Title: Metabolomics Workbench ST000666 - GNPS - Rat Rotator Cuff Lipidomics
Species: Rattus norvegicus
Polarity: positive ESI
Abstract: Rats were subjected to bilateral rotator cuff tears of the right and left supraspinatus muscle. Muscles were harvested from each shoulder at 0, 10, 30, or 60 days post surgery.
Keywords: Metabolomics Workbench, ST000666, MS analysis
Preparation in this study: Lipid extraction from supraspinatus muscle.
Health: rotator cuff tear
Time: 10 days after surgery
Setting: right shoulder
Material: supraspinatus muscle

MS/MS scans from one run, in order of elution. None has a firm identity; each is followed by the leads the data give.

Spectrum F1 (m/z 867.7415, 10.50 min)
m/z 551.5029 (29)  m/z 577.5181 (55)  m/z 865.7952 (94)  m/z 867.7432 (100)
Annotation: Tentative composition C56H99O6+.

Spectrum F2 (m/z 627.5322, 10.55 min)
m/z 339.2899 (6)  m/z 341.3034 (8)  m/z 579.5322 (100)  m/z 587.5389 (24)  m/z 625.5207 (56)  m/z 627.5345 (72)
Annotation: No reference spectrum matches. Formula candidates: C39H72NaO4+ (74% of fragment height).

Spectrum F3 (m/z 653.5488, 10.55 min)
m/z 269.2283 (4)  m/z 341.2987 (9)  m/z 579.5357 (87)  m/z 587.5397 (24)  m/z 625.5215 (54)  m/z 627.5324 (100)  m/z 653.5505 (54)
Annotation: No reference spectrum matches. Formula candidates: C41H74NaO4+ (76% of fragment height).

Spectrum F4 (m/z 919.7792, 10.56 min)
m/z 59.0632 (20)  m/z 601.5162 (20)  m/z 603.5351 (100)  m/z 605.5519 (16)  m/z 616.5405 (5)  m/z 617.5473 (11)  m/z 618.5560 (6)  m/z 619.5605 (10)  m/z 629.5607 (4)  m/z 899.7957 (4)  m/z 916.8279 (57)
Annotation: Tentative composition C58H104NaO6+.
Peaks: 601.5162 C37H70NaO4+; 617.5473 C38H74NaO4+

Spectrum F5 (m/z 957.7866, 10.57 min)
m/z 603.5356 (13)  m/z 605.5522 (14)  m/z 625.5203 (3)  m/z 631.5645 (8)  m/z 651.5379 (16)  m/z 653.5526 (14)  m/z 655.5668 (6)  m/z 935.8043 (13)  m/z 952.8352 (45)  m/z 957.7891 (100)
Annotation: Tentative composition C61H104NaO6+. The selected precursor is its M+2 isotope peak.

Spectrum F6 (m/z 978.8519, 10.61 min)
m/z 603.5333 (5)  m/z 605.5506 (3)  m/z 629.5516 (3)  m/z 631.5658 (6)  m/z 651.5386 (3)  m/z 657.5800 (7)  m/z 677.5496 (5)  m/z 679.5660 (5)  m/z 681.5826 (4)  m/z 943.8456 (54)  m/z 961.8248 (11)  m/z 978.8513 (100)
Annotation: Tentative composition C63H112NO6+.

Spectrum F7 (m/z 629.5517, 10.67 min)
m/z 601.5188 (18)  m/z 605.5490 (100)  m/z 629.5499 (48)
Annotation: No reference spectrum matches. Formula candidates: C41H73O4+ (83% of fragment height). The first would be C41H72O4 as [M+H]+.

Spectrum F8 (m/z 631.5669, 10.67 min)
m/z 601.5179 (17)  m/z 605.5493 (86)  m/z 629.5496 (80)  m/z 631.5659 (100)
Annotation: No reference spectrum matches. Formula candidates: C41H75O4+ (85% of fragment height). The first would be C41H74O4 as [M+H]+. Under C41H75O4+: fragment formulas: 605.5493 C39H73O4+, 601.5179 C39H69O4+.

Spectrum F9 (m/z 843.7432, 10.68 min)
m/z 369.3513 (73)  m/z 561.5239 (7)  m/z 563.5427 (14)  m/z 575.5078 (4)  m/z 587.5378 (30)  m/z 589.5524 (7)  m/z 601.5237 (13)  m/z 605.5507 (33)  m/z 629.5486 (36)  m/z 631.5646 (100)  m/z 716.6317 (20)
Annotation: Tentative composition C52H100NaO6+. This scan alone may not settle the call.
Peaks: 563.5427 C37H71O3+; 575.5078 C37H67O4+; 587.5378 C37H72NaO3+; 589.5524 C37H74NaO3+; 629.5486 C39H74NaO4+

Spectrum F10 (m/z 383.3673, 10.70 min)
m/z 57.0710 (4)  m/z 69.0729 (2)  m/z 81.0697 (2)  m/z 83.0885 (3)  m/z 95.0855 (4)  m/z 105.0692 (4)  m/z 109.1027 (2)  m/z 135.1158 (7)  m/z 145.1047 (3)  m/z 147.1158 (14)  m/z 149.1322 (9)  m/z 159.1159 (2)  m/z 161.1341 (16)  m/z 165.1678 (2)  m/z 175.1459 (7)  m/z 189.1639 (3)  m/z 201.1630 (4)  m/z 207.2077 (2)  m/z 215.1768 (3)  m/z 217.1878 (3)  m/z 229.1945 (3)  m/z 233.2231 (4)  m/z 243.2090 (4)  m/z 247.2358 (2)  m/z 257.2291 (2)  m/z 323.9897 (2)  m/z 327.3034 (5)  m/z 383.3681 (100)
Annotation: Tentative composition C28H47+. This scan alone may not settle the call.

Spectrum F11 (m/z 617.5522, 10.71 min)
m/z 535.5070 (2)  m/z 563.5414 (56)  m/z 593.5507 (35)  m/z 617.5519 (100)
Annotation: Likely inorganic or metal-containing ion.

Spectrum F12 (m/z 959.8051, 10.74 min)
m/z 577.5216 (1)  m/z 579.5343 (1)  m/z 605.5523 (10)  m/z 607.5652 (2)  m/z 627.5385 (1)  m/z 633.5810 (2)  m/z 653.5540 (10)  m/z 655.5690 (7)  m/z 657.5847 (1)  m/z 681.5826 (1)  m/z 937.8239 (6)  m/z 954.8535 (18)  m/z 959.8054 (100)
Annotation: Tentative composition C61H108NaO6+.
Peaks: 577.5216 C37H69O4+; 627.5385 C41H71O4+; 653.5540 C43H73O4+; 657.5847 C43H77O4+; 959.8054 C61H108NaO6+ precursor

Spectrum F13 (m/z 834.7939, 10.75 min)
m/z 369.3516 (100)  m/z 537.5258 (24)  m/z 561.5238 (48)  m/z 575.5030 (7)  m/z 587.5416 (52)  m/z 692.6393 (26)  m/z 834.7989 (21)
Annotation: C53H104NO5+; most likely C53H100O5 as [M+NH4]+. No structure assigned.
Peaks: 369.3516 C27H45+; 537.5258 C35H69O3+; 561.5238 C37H69O3+; 834.7989 C53H104NO5+ precursor

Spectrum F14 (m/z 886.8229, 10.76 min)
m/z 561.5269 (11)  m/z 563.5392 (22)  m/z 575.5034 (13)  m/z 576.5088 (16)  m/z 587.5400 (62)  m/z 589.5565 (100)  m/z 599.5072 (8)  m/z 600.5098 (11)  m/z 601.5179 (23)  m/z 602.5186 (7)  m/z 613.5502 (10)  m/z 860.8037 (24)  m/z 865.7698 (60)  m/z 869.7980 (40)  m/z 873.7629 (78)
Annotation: Tentative composition C57H108NO5+.
Peaks: 561.5269 C37H69O3+; 563.5392 C37H71O3+; 575.5034 C37H67O4+; 587.5400 C39H71O3+; 589.5565 C39H73O3+; 600.5098 C39H68O4+•; 601.5179 C39H69O4+; 869.7980 C57H105O5+

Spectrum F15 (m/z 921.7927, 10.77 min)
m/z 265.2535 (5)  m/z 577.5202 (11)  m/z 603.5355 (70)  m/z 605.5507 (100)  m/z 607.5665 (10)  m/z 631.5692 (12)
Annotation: Tentative composition C58H106NaO6+.
Peaks: 265.2535 C18H33O+; 631.5692 C41H75O4+

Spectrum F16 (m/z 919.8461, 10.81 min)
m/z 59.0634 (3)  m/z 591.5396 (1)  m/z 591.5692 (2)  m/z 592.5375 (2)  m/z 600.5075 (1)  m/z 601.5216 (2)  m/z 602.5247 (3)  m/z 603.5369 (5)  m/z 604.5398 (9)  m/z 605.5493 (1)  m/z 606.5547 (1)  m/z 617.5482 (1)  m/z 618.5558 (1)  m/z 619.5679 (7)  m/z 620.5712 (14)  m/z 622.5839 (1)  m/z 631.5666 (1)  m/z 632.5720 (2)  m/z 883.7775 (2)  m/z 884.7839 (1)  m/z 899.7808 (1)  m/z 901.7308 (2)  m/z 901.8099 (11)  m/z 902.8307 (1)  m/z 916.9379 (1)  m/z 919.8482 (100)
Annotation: Tentative composition C57H111N2O6+. Another ion of the same compound would help confirm this.
Peaks: 591.5396 C38H71O4+; 603.5369 C39H71O4+; 617.5482 C35H73N2O6+; 619.5679 C40H75O4+; 901.8099 C57H107NO6+•; 919.8482 C57H111N2O6+ precursor

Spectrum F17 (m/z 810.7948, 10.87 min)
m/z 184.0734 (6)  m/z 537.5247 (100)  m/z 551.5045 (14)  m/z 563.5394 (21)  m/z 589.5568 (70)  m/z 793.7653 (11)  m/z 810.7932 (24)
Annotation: Tentative composition C51H104NO5+. This scan alone may not settle the call.
Peaks: 537.5247 C35H69O3+; 793.7653 C51H101O5+; 810.7932 C51H104NO5+ precursor

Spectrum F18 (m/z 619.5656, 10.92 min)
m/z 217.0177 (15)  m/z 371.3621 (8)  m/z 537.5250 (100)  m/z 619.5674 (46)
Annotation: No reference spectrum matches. Formula candidates: C40H75O4+ (43% of fragment height).

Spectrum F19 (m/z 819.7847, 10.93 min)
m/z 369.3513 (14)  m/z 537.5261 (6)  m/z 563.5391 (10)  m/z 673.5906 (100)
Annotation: Tentative composition C53H103O5+. This scan alone may not settle the call. Much of the strong signal is not assigned to this ion.
